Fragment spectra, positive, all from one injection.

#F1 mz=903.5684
strong (>30%): 520.244 [C29H34N3O6+] 606.284 [C38H40NO6+] 903.568 [C55H75N4O7+ (precursor)]
medium (5-30%): 460.222 [C27H30N3O4+] 492.249 [C28H34N3O5+] 515.242 [C32H35O6+] 519.238 521.248 548.276 [C31H38N3O6+] 575.265 [C35H35N4O4+] 576.268 593.275 [C35H37N4O5+] 607.287 661.304 662.307 885.558 886.563 [C55H74N4O6+•] 887.568
Interpretation: Ion formula probably C55H75N4O7+. The call may need more than this one scan. RT 8.8 min.

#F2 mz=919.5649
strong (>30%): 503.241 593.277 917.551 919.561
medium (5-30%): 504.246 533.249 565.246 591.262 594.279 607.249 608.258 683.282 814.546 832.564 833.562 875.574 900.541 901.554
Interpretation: Mass differences fit H2O to 901.554, C3H2O3 to 833.562. RT 9.0 min.

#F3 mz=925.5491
strong (>30%): 628.266 [C38H39NNaO6+] 683.282 [C39H40N4NaO6+] 925.549 [C55H74N4NaO7+ (precursor)]
medium (5-30%): 527.204 539.241 542.223 543.233 [C29H34N3NaO6+•] 551.238 [C31H34N3NaO5+•] 593.263 597.249 598.248 627.260 [C38H38NNaO6+•] 629.266 [C39H37N2O6+] 684.287 907.536 [C55H72N4NaO6+ (H2O lost)] 908.544 [C55H73N4NaO6+•] 909.541 921.572
Interpretation: Ion formula probably C55H74N4NaO7+. Another ion of the same compound would help confirm this. RT 8.9 min.

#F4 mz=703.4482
strong (>30%): 495.263 [C28H41NaO4P+] 551.327 607.391 [C38H56O4P+ (C4H9NaO lost)] 663.454 [C42H64O4P+ (HNaO lost)]
medium (5-30%): 439.199 496.266 552.334
weak (<5%): 383.136 608.398 701.414 701.574
Interpretation: Ion formula probably C42H65NaO5P+. RT 8.5 min.

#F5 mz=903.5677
strong (>30%): 520.244 [C29H34N3O6+] 575.265 [C35H35N4O4+] 606.283 661.303 [C39H41N4O6+] 903.567 [C55H75N4O7+ (precursor)]
medium (5-30%): 460.222 [C24H32N2O7+•] 492.249 [C28H34N3O5+] 515.242 519.236 [C29H33N3O6+•] 521.247 548.275 [C31H38N3O6+] 576.268 593.275 [C35H37N4O5+] 607.287 662.306 885.557 886.563 [C55H74N4O6+•] 887.567
Interpretation: Likely formula C55H74N4O7 ([M+H]+, ion C55H75N4O7+). This scan alone may not settle the call. RT 8.9 min.

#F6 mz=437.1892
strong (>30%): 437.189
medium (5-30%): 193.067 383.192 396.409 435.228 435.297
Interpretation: Ion formula probably C25H29N2O3S+. This scan alone may not settle the call. RT 9.0 min.

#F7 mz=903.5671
strong (>30%): 520.245 [C29H34N3O6+] 606.283 [C36H38N4O5+•] 903.567 [C55H75N4O7+ (precursor)]
medium (5-30%): 460.223 [C27H30N3O4+] 492.249 [C28H34N3O5+] 505.223 515.243 519.239 521.247 548.277 575.264 [C35H35N4O4+] 593.273 607.287 635.287 [C37H39N4O6+] 661.303 [C39H41N4O6+] 885.557 886.563 887.567
Interpretation: Ion formula probably C55H75N4O7+. This scan alone may not settle the call. RT 8.7 min.

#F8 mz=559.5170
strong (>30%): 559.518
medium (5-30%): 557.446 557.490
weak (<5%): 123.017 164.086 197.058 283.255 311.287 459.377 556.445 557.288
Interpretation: Reads as inorganic or metal-containing ion. This scan alone may not settle the call. RT 8.7 min.

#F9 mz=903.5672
strong (>30%): 520.242 575.264 [C35H35N4O4+] 606.284 661.302 [C39H41N4O6+] 901.551 903.566 [C55H75N4O7+ (precursor)]
medium (5-30%): 492.252 515.240 521.250 576.270 591.260 [C35H35N4O5+] 593.273 607.292 [C36H39N4O5+] 662.308 885.561 886.564 887.566 900.537
Interpretation: Ion formula probably C55H75N4O7+. The call may need more than this one scan. RT 8.6 min.

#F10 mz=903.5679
strong (>30%): 520.245 [C29H34N3O6+] 606.283 661.303 [C39H41N4O6+] 903.567 [C55H75N4O7+ (precursor)]
medium (5-30%): 460.221 [C24H32N2O7+•] 492.249 [C28H34N3O5+] 515.242 [C32H35O6+] 519.237 521.247 548.276 [C31H38N3O6+] 575.264 [C35H35N4O4+] 576.268 593.275 [C35H37N4O5+] 607.287 662.307 885.557 886.562 [C55H74N4O6+•] 887.566
Interpretation: Ion formula probably C55H75N4O7+. This scan alone may not settle the call. RT 8.8 min.

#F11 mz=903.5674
strong (>30%): 520.244 [C29H34N3O6+] 575.264 [C35H35N4O4+] 606.283 [C36H38N4O5+•] 661.303 [C39H41N4O6+] 903.567 [C55H75N4O7+ (precursor)]
medium (5-30%): 460.221 [C24H32N2O7+•] 492.249 [C28H34N3O5+] 515.242 519.237 [C31H35O7+] 521.247 548.277 576.267 607.286 635.287 [C37H39N4O6+] 662.306 885.558 886.564 887.567
Interpretation: Likely formula C55H74N4O7 ([M+H]+, ion C55H75N4O7+). Class: Tetrapyrroles and derivatives. This scan alone may not settle the call. RT 8.8 min.

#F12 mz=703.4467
strong (>30%): 495.262 [C28H41NaO4P+] 551.326 [C32H49NaO4P+] 607.390 663.454 [C42H64O4P+ (HNaO lost)]
medium (5-30%): 439.198 496.265 701.409
weak (<5%): 440.205 552.328 608.402 664.458
Interpretation: Ion formula probably C42H65NaO5P+. RT 8.5 min.

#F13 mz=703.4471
strong (>30%): 495.262 [C28H41NaO4P+] 551.326 [C32H49NaO4P+] 607.391 [C38H56O4P+ (C4H9NaO lost)] 663.455 [C42H64O4P+ (HNaO lost)]
medium (5-30%): 439.197 496.270 701.412
weak (<5%): 383.132 552.332 608.392
Interpretation: Ion formula probably C42H65NaO5P+. RT 8.4 min.

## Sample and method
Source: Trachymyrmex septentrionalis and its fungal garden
Acquired on: impact HD
Material: fungus garden
Extract: dichloromethane:methanol 2:1
Latitude and longitude as deposited: 35.86 N, 78.76 W
Chamber: bottom
Project: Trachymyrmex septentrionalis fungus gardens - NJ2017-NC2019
